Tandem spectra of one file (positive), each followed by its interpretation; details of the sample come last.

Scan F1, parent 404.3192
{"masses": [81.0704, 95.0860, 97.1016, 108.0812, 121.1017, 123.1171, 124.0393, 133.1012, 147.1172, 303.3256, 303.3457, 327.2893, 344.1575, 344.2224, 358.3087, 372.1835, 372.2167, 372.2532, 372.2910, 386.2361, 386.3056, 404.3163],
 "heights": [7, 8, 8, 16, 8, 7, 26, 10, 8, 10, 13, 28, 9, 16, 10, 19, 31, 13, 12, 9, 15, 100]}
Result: By mass alone: 147.1172 C11H15+, 133.1012 C10H13+, 124.0393 C6H6NO2+, 123.1171 C9H15+, 121.1017 C9H13+, 108.0812 C7H10N+, 97.1016 C7H13+, 95.0860 C7H11+, 81.0704 C6H9+. Retention time: 11.9 min.

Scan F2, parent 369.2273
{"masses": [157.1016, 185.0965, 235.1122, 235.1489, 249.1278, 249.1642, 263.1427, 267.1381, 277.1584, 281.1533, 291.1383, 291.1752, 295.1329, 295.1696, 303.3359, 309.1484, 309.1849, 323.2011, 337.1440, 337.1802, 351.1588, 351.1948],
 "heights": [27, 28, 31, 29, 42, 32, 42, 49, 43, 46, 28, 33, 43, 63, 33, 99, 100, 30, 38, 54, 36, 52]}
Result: By mass alone: 157.1016 C12H13+. Retention time: 11.8 min.

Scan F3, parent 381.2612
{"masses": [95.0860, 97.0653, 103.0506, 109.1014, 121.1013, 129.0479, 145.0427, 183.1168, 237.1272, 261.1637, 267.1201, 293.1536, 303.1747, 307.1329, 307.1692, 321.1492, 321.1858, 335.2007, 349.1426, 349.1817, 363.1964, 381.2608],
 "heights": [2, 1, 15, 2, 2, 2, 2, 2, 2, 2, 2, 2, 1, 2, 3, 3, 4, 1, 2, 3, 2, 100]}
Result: Best ion formula, uncertain: C20H38NaO5+. Another ion of the same compound would help confirm this. Retention time: 12.0 min.

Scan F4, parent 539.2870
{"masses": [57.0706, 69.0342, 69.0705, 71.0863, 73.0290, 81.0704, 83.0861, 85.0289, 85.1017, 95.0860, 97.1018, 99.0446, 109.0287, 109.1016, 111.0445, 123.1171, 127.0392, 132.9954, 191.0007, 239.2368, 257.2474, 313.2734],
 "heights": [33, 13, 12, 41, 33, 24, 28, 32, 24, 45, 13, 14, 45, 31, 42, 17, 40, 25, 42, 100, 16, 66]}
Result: By mass alone: 127.0392 C6H7O3+, 123.1171 C9H15+, 111.0445 C6H7O2+, 109.1016 C8H13+, 109.0287 C6H5O2+, 99.0446 C5H7O2+, 97.1018 C7H13+, 95.0860 C7H11+, 85.1017 C6H13+, 85.0289 C4H5O2+, 83.0861 C6H11+, 81.0704 C6H9+, 73.0290 C3H5O2+, 71.0863 C5H11+, 69.0705 C5H9+, 69.0342 C4H5O+, 57.0706 C4H9+. Retention time: 12.0 min.

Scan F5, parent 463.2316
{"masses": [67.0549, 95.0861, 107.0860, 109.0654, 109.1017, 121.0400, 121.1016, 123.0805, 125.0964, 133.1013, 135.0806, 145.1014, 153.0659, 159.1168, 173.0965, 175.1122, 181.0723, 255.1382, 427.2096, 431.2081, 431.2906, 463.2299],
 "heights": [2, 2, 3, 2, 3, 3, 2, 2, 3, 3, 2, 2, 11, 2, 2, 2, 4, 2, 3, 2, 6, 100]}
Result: By mass alone: 159.1168 C12H15+, 153.0659 C7H9N2O2+, 145.1014 C11H13+, 135.0806 C9H11O+, 133.1013 C10H13+, 125.0964 C8H13O+, 123.0805 C8H11O+, 121.1016 C9H13+, 109.1017 C8H13+, 109.0654 C7H9O+, 107.0860 C8H11+, 95.0861 C7H11+, 67.0549 C5H7+. Retention time: 11.8 min.

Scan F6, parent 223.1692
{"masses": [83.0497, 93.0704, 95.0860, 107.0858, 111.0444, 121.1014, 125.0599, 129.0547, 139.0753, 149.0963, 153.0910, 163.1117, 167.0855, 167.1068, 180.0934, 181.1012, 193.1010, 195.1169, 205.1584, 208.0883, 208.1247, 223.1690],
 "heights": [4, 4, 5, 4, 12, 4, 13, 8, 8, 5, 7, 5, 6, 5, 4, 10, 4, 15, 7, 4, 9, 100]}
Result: Composition C14H23O2+; not identified further. (p = 1.00). Retention time: 12.0 min.
Peak formulas, by exact mass: 223.1690 C14H23O2+ precursor; 205.1584 C14H21O+; 167.1068 C10H15O2+; 163.1117 C11H15O+; 153.0910 C9H13O2+; 149.0963 C10H13O+; 139.0753 C8H11O2+; 125.0599 C7H9O2+; 121.1014 C9H13+; 111.0444 C6H7O2+; 107.0858 C8H11+; 95.0860 C7H11+; 93.0704 C7H9+; 83.0497 C5H7O+

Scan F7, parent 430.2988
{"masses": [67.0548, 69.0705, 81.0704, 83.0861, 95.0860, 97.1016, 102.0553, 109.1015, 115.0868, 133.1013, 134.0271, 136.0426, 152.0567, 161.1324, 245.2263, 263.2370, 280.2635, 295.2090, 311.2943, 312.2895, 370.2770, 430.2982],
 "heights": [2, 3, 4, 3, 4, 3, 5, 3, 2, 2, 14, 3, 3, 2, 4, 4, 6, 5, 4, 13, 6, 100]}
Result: Candidate ion formulas, none certain: C23H44NO4S+, score 0.75. If right, neutral C23H43NO4S, [M+H]+. Assuming C23H44NO4S+: fragment formulas: 370.2770 C21H40NO2S+, 312.2895 C19H38NO2+, 311.2943 C20H39O2+, 295.2090 C18H31OS+, 280.2635 C18H34NO+, 263.2370 C18H31O+, 245.2263 C18H29+, 161.1324 C12H17+, 136.0426 C4H10NO2S+, 134.0271 C4H8NO2S+, 133.1013 C10H13+, 109.1015 C8H13+, 102.0553 C4H8NO2+, 97.1016 C7H13+, 95.0860 C7H11+, 83.0861 C6H11+, 81.0704 C6H9+, 69.0705 C5H9+, 67.0548 C5H7+. Retention time: 12.0 min.

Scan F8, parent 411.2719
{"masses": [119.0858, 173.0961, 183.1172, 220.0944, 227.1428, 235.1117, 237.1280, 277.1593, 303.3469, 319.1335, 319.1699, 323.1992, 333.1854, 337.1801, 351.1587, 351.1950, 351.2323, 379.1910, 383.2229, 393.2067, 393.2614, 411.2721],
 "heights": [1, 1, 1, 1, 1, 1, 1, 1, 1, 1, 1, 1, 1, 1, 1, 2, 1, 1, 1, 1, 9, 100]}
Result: Candidate ion formulas, none certain: C27H39OS+, score 0.09. Precursor loses H2O to 393.2614. By mass alone: 119.0858 C9H11+. Retention time: 11.9 min.

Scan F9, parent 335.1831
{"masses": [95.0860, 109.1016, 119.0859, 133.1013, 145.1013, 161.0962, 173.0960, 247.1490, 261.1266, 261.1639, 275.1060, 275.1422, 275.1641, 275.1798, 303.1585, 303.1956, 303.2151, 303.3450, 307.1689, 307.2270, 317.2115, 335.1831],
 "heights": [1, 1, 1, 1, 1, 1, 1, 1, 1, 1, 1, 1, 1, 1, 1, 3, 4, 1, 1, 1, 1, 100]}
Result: Best ion formula, uncertain: C17H28NaO5+. Another ion of the same compound would help confirm this. Retention time: 12.1 min.

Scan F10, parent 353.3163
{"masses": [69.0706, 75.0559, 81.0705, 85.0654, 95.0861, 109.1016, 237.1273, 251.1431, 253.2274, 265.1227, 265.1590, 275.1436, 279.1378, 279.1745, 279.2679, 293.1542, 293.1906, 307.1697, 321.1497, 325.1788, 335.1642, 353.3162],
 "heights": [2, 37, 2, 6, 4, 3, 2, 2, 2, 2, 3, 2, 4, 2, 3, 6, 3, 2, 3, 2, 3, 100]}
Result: Best ion formula, uncertain: C21H41N2O2+. (p = 0.78). Retention time: 11.8 min.
Peak formulas, by exact mass: 353.3162 C21H41N2O2+ precursor; 279.2679 C19H35O+; 253.2274 C15H29N2O+; 109.1016 C8H13+; 95.0861 C7H11+; 85.0654 C5H9O+; 81.0705 C6H9+; 75.0559 C2H7N2O+; 69.0706 C5H9+

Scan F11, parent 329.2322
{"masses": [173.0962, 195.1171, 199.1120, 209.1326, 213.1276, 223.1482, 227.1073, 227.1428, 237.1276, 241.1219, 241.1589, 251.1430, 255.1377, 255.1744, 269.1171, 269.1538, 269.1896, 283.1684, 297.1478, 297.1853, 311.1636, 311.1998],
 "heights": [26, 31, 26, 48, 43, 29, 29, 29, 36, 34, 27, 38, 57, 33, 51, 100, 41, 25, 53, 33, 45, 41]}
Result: Best ion formula, uncertain: C18H33O5+. This spectrum alone may not be enough to confirm it. Retention time: 12.0 min.

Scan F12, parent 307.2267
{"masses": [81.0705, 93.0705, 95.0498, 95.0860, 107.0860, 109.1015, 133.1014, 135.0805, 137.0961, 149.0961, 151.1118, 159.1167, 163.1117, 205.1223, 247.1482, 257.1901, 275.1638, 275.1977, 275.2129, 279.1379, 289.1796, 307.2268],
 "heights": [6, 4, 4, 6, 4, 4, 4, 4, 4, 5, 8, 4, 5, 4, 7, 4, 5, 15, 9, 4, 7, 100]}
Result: Composition C19H31O3+; not identified further. (p = 1.00). Retention time: 12.1 min.
Peak formulas, by exact mass: 307.2268 C19H31O3+ precursor; 257.1901 C18H25O+; 205.1223 C13H17O2+; 163.1117 C11H15O+; 159.1167 C12H15+; 151.1118 C10H15O+; 149.0961 C10H13O+; 137.0961 C9H13O+; 135.0805 C9H11O+; 133.1014 C10H13+; 109.1015 C8H13+; 107.0860 C8H11+; 95.0860 C7H11+; 95.0498 C6H7O+; 93.0705 C7H9+; 81.0705 C6H9+

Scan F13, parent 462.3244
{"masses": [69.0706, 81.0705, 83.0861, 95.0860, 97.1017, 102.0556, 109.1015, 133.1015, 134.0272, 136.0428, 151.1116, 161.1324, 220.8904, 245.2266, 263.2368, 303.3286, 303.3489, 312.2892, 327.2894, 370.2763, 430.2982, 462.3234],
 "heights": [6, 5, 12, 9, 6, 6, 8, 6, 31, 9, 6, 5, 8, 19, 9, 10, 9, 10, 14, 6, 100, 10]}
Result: Likely formula C24H47NO5S ([M+H]+, ion C24H48NO5S+). (p = 0.85). Retention time: 12.0 min.
Peak formulas, by exact mass: 462.3234 C24H48NO5S+ precursor; 430.2982 C23H44NO4S+; 327.2894 C20H39O3+; 312.2892 C19H38NO2+; 263.2368 C18H31O+; 245.2266 C18H29+; 161.1324 C12H17+; 151.1116 C10H15O+; 136.0428 C4H10NO2S+; 134.0272 C4H8NO2S+; 133.1015 C10H13+; 109.1015 C8H13+; 102.0556 C4H8NO2+; 97.1017 C7H13+; 95.0860 C7H11+; 83.0861 C6H11+; 81.0705 C6H9+; 69.0706 C5H9+

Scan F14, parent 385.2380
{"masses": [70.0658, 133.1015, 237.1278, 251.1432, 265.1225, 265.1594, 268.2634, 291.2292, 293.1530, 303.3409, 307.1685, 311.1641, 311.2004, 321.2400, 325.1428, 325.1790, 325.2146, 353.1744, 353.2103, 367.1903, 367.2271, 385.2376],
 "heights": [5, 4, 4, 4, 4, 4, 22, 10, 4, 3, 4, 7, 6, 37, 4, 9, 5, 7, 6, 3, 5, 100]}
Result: Precursor loses H2O to 367.2271. By mass alone: 133.1015 C10H13+, 70.0658 C4H8N+. Retention time: 12.0 min.

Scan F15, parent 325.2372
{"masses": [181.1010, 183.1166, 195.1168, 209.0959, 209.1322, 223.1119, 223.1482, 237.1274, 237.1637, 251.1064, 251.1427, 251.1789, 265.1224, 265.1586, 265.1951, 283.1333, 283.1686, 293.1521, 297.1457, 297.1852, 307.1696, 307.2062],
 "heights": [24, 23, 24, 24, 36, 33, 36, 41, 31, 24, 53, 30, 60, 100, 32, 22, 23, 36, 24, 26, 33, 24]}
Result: Composition C19H33O4+; not identified further. Another ion of the same compound would help confirm this. Retention time: 12.1 min.

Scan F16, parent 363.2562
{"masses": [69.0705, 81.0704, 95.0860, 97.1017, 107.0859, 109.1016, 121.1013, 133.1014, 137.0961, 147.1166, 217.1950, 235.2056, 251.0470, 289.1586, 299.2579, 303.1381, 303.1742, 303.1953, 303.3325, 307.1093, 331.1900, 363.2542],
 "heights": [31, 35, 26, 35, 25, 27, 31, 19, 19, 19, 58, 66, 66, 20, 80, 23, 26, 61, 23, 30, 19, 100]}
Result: By mass alone: 147.1166 C11H15+, 137.0961 C9H13O+, 133.1014 C10H13+, 121.1013 C9H13+, 109.1016 C8H13+, 107.0859 C8H11+, 97.1017 C7H13+, 95.0860 C7H11+, 81.0704 C6H9+, 69.0705 C5H9+. Retention time: 12.0 min.

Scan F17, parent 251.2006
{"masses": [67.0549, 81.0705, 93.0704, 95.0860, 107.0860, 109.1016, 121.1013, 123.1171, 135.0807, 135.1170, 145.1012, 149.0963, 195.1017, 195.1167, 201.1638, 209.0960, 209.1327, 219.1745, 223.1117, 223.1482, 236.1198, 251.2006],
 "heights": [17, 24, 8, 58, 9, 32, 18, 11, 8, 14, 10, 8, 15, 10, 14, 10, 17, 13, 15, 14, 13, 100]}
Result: A weak lead: FA 15:3 methyl ester, C16H26O2, [M+H]+. (p = 0.56). Retention time: 11.9 min.
Peak formulas, by exact mass: 251.2006 C16H27O2+ precursor; 219.1745 C15H23O+; 201.1638 C15H21+; 149.0963 C10H13O+; 135.1170 C10H15+; 135.0807 C9H11O+; 123.1171 C9H15+; 121.1013 C9H13+; 109.1016 C8H13+; 107.0860 C8H11+; 95.0860 C7H11+; 93.0704 C7H9+; 81.0705 C6H9+; 67.0549 C5H7+

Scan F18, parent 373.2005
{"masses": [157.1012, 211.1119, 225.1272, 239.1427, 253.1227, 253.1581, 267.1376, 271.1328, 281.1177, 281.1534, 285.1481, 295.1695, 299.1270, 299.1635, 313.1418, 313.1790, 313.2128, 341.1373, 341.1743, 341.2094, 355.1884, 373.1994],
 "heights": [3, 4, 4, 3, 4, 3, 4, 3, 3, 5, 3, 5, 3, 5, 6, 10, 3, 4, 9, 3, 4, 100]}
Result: Precursor loses CH4O to 341.1743, C2H4O2 to 313.1790. By mass alone: 157.1012 C12H13+. Retention time: 11.7 min.

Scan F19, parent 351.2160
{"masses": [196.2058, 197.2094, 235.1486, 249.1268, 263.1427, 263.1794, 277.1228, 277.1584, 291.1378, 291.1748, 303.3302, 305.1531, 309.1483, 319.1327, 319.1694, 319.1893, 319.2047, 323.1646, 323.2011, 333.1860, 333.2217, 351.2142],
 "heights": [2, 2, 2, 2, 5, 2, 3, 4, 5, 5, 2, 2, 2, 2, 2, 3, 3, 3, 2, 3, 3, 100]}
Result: Probably not a sample metabolite as such: calcium adduct ion, CaC18H35N2S+. (p = 0.55). Retention time: 11.8 min.

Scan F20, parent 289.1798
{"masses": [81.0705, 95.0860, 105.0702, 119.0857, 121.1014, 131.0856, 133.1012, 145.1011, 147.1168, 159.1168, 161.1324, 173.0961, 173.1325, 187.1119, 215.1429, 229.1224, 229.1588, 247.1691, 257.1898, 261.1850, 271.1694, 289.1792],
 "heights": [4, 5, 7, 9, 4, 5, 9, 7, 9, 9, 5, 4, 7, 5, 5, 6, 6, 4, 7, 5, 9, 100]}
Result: Composition C18H25O3+; not identified further. This scan alone may not settle the call. (p = 0.95). Retention time: 12.0 min.
Peak formulas, by exact mass: 289.1792 C18H25O3+ precursor; 271.1694 C18H23O2+; 261.1850 C17H25O2+; 247.1691 C16H23O2+; 229.1588 C16H21O+; 229.1224 C15H17O2+; 215.1429 C15H19O+; 187.1119 C13H15O+; 173.1325 C13H17+; 173.0961 C12H13O+; 161.1324 C12H17+; 159.1168 C12H15+; 147.1168 C11H15+; 145.1011 C11H13+; 133.1012 C10H13+; 131.0856 C10H11+; 121.1014 C9H13+; 119.0857 C9H11+; 105.0702 C8H9+; 95.0860 C7H11+; 81.0705 C6H9+

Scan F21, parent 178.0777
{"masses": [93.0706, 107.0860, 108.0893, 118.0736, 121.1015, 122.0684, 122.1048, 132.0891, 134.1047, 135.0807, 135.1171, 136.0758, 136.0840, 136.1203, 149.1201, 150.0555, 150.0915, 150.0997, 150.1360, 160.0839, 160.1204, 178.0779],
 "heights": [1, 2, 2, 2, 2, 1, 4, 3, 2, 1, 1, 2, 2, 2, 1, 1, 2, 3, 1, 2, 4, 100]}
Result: No confident match or formula. Retention time: 11.9 min.

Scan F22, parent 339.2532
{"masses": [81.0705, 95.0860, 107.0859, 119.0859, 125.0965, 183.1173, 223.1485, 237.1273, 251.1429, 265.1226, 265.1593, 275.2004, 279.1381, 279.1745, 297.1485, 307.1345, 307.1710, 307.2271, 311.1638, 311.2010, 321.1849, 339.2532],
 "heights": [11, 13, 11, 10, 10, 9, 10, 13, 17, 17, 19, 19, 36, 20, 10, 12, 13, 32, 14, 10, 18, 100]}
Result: Best ion formula, uncertain: C20H35O4+. Retention time: 11.9 min.

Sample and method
Listed for the study as a whole: Synechococcus, environmental samples
MS platform: Orbitrap QExactive HF
Study design: Interlaboratory comparison of LC-MS/MS analysis of marine dissolved organic matter and algal extracts. Samples include algal extract, a marine DOM mixture, and their mixtures at different ratios, with blanks and QC.
Preparation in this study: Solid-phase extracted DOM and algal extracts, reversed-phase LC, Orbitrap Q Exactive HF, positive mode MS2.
Material: mixture of algal extract and marine DOM
Project: DOM Interlab-LCMS 2021 - lab15
Tags: DOM, Interlab Study
